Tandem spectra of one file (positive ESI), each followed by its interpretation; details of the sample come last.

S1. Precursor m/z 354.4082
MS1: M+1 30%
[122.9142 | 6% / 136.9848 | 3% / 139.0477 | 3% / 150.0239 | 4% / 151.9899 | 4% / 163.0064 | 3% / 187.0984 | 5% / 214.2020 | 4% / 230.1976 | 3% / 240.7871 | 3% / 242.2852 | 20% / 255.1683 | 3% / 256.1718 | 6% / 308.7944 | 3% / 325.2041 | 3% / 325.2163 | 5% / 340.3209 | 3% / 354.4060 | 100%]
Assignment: Best ion formula, uncertain: C24H52N+. RT = 660 s Collision energy 15.

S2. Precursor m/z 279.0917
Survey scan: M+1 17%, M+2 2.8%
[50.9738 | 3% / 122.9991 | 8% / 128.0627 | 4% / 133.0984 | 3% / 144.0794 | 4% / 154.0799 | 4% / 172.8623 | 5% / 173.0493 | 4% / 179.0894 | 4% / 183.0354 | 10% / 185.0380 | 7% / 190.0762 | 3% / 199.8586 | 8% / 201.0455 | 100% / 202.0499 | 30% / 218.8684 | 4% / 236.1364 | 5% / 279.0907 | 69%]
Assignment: Neutral losses: C6H6 to 201.0455. Tentatively Triphenylphosphine oxide, O=P(c1ccccc1)(c1ccccc1)c1ccccc1 (C18H15OP, [M+H]+). Likely class: Benzene and substituted derivatives. A better scan would help confirm this. RT = 660 s Collision energy 15.
Structure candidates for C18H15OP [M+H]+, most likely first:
0.68 Triphenylphosphine oxide, O=P(c1ccccc1)(c1ccccc1)c1ccccc1
0.03 5-phenyl-8,9-dihydrobenzo[b]phosphindole 5-oxide, O=P1(c2ccccc2)C2=C(CCC=C2)c2ccccc21
0.29 something else

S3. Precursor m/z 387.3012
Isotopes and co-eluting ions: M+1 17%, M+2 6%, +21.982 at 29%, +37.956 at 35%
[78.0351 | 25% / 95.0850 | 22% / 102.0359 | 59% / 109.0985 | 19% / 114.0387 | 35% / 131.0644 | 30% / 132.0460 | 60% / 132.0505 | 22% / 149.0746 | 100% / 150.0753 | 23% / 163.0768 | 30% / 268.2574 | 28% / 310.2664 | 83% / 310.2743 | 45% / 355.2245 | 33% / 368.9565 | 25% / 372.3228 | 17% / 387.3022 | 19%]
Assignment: Formula: undetermined. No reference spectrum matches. RT = 661 s Collision energy 15.

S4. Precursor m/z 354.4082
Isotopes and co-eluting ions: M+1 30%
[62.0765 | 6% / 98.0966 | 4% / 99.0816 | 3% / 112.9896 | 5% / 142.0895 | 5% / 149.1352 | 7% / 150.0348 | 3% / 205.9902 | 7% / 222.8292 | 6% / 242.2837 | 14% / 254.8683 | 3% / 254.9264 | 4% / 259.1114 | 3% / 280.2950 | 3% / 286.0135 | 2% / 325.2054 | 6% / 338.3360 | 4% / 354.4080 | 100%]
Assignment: Formula: undetermined. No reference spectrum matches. RT = 661 s Collision energy 15.

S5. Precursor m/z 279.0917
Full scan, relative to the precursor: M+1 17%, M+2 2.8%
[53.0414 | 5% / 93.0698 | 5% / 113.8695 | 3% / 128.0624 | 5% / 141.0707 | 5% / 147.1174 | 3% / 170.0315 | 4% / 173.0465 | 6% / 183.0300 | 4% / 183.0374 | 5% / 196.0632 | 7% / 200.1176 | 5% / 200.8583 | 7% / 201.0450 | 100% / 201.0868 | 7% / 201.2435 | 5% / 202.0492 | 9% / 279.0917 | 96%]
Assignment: Neutral losses: C6H6 to 201.0450. Tentatively Triphenylphosphine oxide, O=P(c1ccccc1)(c1ccccc1)c1ccccc1 (C18H15OP, [M+H]+). RT = 661 s Collision energy 15.
Structure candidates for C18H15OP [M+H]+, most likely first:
0.62 Triphenylphosphine oxide, O=P(c1ccccc1)(c1ccccc1)c1ccccc1
0.38 something else

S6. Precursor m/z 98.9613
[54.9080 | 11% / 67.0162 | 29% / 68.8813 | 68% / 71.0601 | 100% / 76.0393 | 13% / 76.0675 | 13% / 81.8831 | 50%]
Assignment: Formula: undetermined. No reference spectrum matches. RT = 661 s Collision energy 15.

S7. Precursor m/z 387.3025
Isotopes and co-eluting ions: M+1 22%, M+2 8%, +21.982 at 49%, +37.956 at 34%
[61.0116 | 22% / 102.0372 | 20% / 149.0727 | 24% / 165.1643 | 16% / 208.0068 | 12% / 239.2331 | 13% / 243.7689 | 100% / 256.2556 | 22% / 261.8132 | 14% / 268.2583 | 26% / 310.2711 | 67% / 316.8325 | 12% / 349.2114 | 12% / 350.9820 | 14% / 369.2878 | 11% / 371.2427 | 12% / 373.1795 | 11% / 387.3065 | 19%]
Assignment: Formula: undetermined. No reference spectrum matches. RT = 662 s Collision energy 15.

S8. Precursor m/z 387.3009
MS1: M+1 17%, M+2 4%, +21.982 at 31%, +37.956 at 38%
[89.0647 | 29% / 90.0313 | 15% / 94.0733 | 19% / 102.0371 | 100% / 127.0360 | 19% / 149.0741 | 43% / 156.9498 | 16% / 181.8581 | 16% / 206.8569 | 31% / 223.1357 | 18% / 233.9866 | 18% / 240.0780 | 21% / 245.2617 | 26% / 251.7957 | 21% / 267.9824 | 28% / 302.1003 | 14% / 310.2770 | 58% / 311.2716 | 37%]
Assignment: Formula: undetermined. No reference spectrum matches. RT = 663 s Collision energy 15.

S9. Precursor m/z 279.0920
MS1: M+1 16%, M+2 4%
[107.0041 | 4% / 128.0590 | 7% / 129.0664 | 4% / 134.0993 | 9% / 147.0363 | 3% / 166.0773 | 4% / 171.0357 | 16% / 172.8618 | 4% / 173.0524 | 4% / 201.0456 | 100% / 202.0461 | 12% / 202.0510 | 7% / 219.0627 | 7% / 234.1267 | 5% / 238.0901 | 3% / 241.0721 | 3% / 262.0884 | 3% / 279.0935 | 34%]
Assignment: Neutral losses: C6H6 to 201.0456. [M+H]+ of C18H15OP, probably Triphenylphosphine oxide, O=P(c1ccccc1)(c1ccccc1)c1ccccc1. RT = 663 s Collision energy 15.
Structure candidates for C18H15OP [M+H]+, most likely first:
0.71 Triphenylphosphine oxide, O=P(c1ccccc1)(c1ccccc1)c1ccccc1
0.29 something else

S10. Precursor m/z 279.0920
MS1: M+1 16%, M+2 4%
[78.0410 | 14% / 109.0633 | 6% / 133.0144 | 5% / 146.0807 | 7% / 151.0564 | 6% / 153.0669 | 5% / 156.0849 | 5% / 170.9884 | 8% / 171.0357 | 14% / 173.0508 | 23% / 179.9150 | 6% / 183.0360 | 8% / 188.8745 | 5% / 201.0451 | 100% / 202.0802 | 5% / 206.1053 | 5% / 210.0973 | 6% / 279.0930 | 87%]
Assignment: Neutral losses: C6H6 to 201.0451. Tentatively Triphenylphosphine oxide, O=P(c1ccccc1)(c1ccccc1)c1ccccc1 (C18H15OP, [M+H]+). RT = 666 s Collision energy 15.
Structure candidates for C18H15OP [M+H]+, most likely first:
0.62 Triphenylphosphine oxide, O=P(c1ccccc1)(c1ccccc1)c1ccccc1
0.38 something else

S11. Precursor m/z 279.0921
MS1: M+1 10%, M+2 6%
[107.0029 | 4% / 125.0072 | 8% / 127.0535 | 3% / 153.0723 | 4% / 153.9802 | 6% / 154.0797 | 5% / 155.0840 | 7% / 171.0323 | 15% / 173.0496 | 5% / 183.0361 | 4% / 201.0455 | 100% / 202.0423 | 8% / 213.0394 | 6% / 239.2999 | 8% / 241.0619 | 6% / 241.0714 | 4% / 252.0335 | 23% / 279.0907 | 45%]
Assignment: Neutral losses: C6H6 to 201.0455. Tentatively Triphenylphosphine oxide, O=P(c1ccccc1)(c1ccccc1)c1ccccc1 (C18H15OP, [M+H]+). RT = 667 s Collision energy 15.
Structure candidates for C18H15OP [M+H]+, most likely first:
0.62 Triphenylphosphine oxide, O=P(c1ccccc1)(c1ccccc1)c1ccccc1
0.38 something else

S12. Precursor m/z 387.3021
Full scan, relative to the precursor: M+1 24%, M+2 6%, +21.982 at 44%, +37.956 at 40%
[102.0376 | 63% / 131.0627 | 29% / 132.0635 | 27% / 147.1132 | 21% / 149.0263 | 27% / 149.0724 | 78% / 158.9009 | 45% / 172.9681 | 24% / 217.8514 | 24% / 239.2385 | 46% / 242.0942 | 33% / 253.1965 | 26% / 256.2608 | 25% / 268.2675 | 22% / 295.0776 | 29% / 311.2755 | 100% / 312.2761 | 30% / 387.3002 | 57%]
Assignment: Formula: undetermined. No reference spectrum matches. RT = 667 s Collision energy 15.

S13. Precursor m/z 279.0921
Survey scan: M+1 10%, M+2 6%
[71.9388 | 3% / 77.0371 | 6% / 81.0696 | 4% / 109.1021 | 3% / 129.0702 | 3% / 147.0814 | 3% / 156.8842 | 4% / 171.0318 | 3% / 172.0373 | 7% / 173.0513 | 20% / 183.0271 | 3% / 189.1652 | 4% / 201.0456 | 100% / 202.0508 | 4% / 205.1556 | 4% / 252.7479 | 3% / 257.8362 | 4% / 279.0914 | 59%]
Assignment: Neutral losses: C6H6 to 201.0456. Tentatively Triphenylphosphine oxide, O=P(c1ccccc1)(c1ccccc1)c1ccccc1 (C18H15OP, [M+H]+). RT = 668 s Collision energy 15.
Structure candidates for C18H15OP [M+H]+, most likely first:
0.62 Triphenylphosphine oxide, O=P(c1ccccc1)(c1ccccc1)c1ccccc1
0.38 something else

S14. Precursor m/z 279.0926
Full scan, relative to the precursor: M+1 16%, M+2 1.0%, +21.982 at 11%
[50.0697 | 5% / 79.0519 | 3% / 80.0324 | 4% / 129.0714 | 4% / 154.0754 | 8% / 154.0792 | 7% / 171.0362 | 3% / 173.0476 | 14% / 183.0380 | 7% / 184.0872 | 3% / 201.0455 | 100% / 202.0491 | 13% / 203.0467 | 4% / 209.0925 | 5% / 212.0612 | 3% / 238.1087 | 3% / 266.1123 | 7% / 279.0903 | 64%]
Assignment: Neutral losses: C6H6 to 201.0455. Tentatively Triphenylphosphine oxide, O=P(c1ccccc1)(c1ccccc1)c1ccccc1 (C18H15OP, [M+H]+). A better scan would help confirm this. RT = 668 s Collision energy 15.
Structure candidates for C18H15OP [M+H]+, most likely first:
0.58 Triphenylphosphine oxide, O=P(c1ccccc1)(c1ccccc1)c1ccccc1
0.42 something else

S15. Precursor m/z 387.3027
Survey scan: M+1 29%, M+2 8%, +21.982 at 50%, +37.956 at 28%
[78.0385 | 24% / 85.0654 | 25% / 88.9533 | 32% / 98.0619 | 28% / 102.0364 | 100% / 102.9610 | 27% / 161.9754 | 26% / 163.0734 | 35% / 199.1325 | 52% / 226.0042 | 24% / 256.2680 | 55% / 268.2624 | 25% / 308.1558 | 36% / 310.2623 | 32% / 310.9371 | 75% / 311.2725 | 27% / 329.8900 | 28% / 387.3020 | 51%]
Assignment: Formula: undetermined. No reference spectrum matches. RT = 669 s Collision energy 15.

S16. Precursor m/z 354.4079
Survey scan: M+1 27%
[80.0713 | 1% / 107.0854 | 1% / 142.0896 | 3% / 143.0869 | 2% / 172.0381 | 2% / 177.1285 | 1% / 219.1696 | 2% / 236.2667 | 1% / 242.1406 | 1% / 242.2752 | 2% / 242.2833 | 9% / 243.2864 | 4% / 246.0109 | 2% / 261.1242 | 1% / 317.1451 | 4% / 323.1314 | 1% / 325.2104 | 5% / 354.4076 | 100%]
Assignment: Best ion formula, uncertain: C24H52N+. RT = 669 s Collision energy 15.

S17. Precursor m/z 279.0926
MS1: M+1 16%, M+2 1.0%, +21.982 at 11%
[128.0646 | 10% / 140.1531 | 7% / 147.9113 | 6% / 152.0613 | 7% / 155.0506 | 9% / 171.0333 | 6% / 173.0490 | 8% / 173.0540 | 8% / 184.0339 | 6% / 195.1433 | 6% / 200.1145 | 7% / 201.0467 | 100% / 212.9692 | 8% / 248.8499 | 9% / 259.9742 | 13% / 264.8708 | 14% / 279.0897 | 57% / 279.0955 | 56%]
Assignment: Neutral losses: C6H6 to 201.0467. Tentatively Triphenylphosphine oxide, O=P(c1ccccc1)(c1ccccc1)c1ccccc1 (C18H15OP, [M+H]+). RT = 669 s Collision energy 15.
Structure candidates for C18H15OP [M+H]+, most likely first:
0.62 Triphenylphosphine oxide, O=P(c1ccccc1)(c1ccccc1)c1ccccc1
0.38 something else

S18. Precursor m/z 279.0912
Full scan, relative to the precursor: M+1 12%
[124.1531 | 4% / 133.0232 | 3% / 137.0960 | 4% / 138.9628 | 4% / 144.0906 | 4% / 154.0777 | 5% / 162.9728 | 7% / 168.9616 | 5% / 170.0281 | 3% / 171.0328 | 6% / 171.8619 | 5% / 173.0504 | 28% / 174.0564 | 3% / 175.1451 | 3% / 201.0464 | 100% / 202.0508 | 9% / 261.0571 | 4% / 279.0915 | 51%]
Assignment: Tentatively Triphenylphosphine oxide, O=P(c1ccccc1)(c1ccccc1)c1ccccc1 (C18H15OP, [M+H]+). A better scan would help confirm this. RT = 670 s Collision energy 15.
Structure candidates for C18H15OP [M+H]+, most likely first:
0.58 Triphenylphosphine oxide, O=P(c1ccccc1)(c1ccccc1)c1ccccc1
0.42 something else

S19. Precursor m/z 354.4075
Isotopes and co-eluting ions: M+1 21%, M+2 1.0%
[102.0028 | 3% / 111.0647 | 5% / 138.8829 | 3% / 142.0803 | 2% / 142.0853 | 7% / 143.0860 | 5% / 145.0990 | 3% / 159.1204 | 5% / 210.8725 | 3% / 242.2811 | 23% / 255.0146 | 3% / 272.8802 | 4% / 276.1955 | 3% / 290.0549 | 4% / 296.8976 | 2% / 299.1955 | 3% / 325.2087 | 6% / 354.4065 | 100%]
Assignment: Best ion formula, uncertain: C24H52N+. RT = 671 s Collision energy 15.

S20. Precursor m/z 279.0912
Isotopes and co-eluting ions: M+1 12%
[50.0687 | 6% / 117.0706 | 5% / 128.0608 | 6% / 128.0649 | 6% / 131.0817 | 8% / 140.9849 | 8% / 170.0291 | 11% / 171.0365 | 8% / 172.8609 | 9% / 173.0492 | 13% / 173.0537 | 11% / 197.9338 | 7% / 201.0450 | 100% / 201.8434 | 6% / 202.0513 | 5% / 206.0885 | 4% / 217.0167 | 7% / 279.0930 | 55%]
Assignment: Neutral losses: C6H6 to 201.0450. Tentatively Triphenylphosphine oxide, O=P(c1ccccc1)(c1ccccc1)c1ccccc1 (C18H15OP, [M+H]+). Likely class: Benzene and substituted derivatives. RT = 671 s Collision energy 15.
Structure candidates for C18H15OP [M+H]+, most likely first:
0.62 Triphenylphosphine oxide, O=P(c1ccccc1)(c1ccccc1)c1ccccc1
0.38 something else

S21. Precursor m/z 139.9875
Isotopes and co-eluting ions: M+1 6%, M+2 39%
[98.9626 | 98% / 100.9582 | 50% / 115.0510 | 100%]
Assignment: Likely inorganic or metal-containing ion. A better scan would help confirm this. RT = 672 s Collision energy 15.

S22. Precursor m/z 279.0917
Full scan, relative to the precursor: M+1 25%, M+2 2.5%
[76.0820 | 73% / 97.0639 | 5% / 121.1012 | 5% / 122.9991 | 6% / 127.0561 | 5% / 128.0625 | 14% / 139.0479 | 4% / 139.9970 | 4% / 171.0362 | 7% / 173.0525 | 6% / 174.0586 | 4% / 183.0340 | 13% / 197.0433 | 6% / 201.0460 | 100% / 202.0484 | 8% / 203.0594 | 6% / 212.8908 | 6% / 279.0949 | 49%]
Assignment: Neutral losses: C6H6 to 201.0460. Tentatively Triphenylphosphine oxide, O=P(c1ccccc1)(c1ccccc1)c1ccccc1 (C18H15OP, [M+H]+). RT = 672 s Collision energy 15.
Structure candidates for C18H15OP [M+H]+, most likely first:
0.62 Triphenylphosphine oxide, O=P(c1ccccc1)(c1ccccc1)c1ccccc1
0.38 something else

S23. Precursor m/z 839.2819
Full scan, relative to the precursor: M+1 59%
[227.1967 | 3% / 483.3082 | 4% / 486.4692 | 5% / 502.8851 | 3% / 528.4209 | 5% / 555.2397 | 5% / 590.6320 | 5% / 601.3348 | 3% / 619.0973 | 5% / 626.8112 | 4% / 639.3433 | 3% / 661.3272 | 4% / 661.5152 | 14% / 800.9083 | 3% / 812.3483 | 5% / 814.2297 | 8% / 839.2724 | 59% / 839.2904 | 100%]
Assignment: Formula: undetermined. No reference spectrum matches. RT = 673 s Collision energy 15.

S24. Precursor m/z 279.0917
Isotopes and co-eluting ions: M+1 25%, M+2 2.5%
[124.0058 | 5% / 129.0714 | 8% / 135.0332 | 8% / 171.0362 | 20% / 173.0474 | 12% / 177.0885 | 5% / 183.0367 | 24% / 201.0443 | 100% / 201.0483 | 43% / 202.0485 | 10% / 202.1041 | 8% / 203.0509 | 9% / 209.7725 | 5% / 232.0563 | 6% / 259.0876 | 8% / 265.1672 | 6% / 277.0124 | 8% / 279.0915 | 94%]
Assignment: Neutral losses: C6H6 to 201.0443. Tentatively Triphenylphosphine oxide, O=P(c1ccccc1)(c1ccccc1)c1ccccc1 (C18H15OP, [M+H]+). A better scan would help confirm this. RT = 673 s Collision energy 15.
Structure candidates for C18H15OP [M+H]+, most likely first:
0.58 Triphenylphosphine oxide, O=P(c1ccccc1)(c1ccccc1)c1ccccc1
0.03 2-diphenylphosphanylphenol, Oc1ccccc1P(c1ccccc1)c1ccccc1
0.03 4-diphenylphosphanylphenol, Oc1ccc(P(c2ccccc2)c2ccccc2)cc1
0.36 something else

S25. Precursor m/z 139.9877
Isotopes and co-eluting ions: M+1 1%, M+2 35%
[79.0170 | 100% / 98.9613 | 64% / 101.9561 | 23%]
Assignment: Likely inorganic or metal-containing ion. A better scan would help confirm this. RT = 674 s Collision energy 15.

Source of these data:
Instrument: Waters SYNAPT G2-S
